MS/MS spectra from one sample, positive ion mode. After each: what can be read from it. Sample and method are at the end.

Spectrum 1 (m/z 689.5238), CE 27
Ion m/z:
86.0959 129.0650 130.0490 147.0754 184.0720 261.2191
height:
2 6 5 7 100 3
C37H74N2O7P+; most likely C37H70NO7P as [M+NH4]+. No structure assigned. (p = 0.72). Eluted at 9.0 min.
Fragment ions: 129.0650: C5H9N2O2+ | 130.0490: C5H8NO3+ | 147.0754: C5H11N2O3+ | 184.0720: C5H15NO4P+

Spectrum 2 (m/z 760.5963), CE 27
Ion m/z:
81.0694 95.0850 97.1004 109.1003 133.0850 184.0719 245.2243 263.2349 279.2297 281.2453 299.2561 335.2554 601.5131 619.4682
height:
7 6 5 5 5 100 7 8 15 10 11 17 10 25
Small ions: 97.1004 C7H13+, 95.0850 C7H11+, 81.0694 C6H9+. No confident formula. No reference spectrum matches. The spectrum may be mixed. Eluted at 9.0 min.

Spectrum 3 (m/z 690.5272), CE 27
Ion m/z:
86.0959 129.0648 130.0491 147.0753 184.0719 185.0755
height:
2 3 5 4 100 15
Tentative composition C37H74N2O7P+. Eluted at 9.0 min.

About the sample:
Source: Helicoverpa armigera
MS platform: Thermo Fusion Tribrid Orbitrap
Medium: artificial diet
Time: late response (48 h)
Treatment: artificial diet (control)
Method: positive mode
Material: whole larvae
Sample metadata: sample source: Late
Study: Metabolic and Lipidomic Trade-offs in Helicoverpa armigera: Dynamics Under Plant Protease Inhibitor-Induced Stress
